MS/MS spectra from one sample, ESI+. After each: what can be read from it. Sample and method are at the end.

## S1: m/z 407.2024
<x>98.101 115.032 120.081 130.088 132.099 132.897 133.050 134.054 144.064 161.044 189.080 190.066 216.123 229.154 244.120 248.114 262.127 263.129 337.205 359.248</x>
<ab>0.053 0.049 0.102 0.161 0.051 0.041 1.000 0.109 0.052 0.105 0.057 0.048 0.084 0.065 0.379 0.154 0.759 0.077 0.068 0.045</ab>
Low-mass fragments fit 130.088 C6H12NO2+, 120.081 C8H10N+. No confident formula. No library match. Elutes at 2.1 min.

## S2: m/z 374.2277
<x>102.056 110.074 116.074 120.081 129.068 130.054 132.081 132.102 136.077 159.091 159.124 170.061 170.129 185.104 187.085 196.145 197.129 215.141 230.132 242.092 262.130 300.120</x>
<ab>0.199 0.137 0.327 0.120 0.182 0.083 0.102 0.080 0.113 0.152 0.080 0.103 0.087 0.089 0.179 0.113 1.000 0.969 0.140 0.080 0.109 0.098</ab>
Ion C17H32N3O6+, likely [M+H]+ of C17H31N3O6; structure open. A better scan would help confirm this. Estimated probability 0.85. Elutes at 2.8 min.
Annotated peaks: m/z 102.056 C4H8NO2+; m/z 120.081 C8H10N+; m/z 132.081 C9H10N+; m/z 132.102 C6H14NO2+; m/z 170.061 C11H8NO+; m/z 170.129 C8H16N3O+; m/z 196.145 C10H18N3O+; m/z 197.129 C10H17N2O2+; m/z 215.141 C10H19N2O3+; m/z 230.132 C15H18O2+•; m/z 262.130 C11H20NO6+

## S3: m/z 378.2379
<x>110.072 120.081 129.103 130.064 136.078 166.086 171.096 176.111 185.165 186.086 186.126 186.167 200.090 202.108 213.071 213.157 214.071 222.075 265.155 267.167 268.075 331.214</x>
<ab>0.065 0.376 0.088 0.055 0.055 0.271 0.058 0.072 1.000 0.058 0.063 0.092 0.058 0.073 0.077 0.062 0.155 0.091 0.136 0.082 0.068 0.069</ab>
Ion C20H32N3O4+, likely [M+H]+ of C20H31N3O4; structure open. Estimated probability 0.81. Elutes at 3.2 min.
Annotated peaks: m/z 110.072 C5H8N3+; m/z 120.081 C8H10N+; m/z 129.103 C6H13N2O+; m/z 130.064 C9H8N+; m/z 185.165 C10H21N2O+; m/z 202.108 C9H16NO4+; m/z 265.155 C14H21N2O3+
Structure candidates for C20H31N3O4 [M+H]+, most likely first: 15% Val-Leu-Phe, CC(C)CC(NC(=O)C(N)C(C)C)C(=O)NC(Cc1ccccc1)C(=O)O; 13% Val-Ile-Phe, CCC(C)C(NC(=O)C(N)C(C)C)C(=O)NC(Cc1ccccc1)C(=O)O; 9% Leu-Val-Phe, CC(C)CC(N)C(=O)NC(C(=O)NC(Cc1ccccc1)C(=O)O)C(C)C; 8% Ile-Val-Phe, CCC(C)C(N)C(=O)NC(C(=O)NC(Cc1ccccc1)C(=O)O)C(C)C; 55% something else

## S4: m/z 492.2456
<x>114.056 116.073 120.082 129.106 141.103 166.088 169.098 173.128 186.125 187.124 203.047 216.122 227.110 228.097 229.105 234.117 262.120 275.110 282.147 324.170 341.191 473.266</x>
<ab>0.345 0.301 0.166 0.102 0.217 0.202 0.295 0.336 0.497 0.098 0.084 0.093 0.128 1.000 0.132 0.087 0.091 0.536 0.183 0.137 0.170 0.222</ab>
Low-mass fragments fit 141.103 C7H13N2O+, 120.082 C8H10N+, 114.056 C5H8NO2+. Often a marker: 120.082 (phenylalanine immonium); isomers are possible. No confident formula. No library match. Elutes at 3.3 min.

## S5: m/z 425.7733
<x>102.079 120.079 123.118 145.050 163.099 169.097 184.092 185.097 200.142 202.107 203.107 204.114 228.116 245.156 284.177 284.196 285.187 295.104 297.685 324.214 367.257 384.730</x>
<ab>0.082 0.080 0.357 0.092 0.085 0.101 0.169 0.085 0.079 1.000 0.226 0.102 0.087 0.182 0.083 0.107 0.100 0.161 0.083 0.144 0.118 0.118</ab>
Low-mass fragments fit 123.118 C9H15+. No confident formula. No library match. Elutes at 3.5 min.

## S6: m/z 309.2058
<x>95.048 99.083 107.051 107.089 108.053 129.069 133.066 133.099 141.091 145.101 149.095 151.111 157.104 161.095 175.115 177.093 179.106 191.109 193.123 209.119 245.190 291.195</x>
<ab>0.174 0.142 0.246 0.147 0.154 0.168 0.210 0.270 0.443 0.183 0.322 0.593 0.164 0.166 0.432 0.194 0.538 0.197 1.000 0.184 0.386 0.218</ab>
Ion formula C18H29O4+; adduct and structure open. A better scan would help confirm this. Elutes at 5.0 min.

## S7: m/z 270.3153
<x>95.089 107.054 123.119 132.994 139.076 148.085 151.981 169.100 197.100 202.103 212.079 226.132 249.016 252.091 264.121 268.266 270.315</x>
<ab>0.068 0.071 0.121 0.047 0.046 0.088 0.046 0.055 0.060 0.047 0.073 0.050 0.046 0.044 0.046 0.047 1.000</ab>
Best ion formula, uncertain: C18H40N+. Elutes at 6.7 min.

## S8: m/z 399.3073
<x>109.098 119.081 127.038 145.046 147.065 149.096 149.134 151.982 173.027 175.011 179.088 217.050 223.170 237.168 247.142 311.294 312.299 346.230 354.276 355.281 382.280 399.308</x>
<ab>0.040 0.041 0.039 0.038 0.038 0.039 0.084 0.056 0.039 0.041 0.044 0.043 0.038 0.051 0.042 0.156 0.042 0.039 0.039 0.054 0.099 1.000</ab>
Low-mass fragments fit 149.134 C11H17+, 119.081 C4H11N2O2+. No confident formula. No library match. Elutes at 7.1 min.

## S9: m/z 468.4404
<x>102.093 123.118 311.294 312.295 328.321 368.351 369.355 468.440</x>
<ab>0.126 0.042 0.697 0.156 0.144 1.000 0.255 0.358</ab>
[M+H]+ of C29H57NO3; a weak lead is CCCCCCCCCCCCCCCCCC(=O)OCCN1C(C)(C)CC(O)CC1(C)C or something close to it. Class: Fatty Acyls. Estimated probability 0.63. Elutes at 7.3 min.
Annotated peaks: m/z 123.118 C9H15+; m/z 311.294 C20H39O2+; m/z 328.321 C20H42NO2+; m/z 368.351 C23H46NO2+; m/z 468.440 precursor
Structure candidates for C29H57NO3 [M+H]+, most likely first: 63% CCCCCCCCCCCCCCCCCC(=O)OCCN1C(C)(C)CC(O)CC1(C)C; 37% something else

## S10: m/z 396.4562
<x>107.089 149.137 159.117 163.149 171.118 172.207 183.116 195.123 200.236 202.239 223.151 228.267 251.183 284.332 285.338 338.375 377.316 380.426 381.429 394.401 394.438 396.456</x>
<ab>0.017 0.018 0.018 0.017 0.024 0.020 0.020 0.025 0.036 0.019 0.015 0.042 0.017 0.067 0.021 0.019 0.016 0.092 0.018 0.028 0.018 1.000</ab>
Best ion formula, uncertain: C27H58N+. Elutes at 8.5 min.

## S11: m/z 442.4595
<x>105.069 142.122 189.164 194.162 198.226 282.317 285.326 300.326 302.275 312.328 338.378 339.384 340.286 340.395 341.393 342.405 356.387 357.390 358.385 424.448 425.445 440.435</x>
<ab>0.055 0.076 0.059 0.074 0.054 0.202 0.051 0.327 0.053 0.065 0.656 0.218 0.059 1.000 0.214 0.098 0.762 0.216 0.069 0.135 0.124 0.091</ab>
No confident formula. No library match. Elutes at 10.9 min.

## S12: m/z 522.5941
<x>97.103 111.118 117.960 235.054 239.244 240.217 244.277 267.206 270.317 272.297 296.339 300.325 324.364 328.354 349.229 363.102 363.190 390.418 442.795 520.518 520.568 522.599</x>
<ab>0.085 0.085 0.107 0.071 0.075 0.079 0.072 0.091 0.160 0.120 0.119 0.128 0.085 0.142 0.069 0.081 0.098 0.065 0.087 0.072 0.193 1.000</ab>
Best ion formula, uncertain: C36H76N+. A better scan would help confirm this. Elutes at 11.5 min.

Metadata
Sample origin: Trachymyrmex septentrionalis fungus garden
Mass spectrometer: maXis
Extract: dichloromethane:methanol 2:1
Method: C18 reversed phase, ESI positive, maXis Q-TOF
Material: fungus garden
Project: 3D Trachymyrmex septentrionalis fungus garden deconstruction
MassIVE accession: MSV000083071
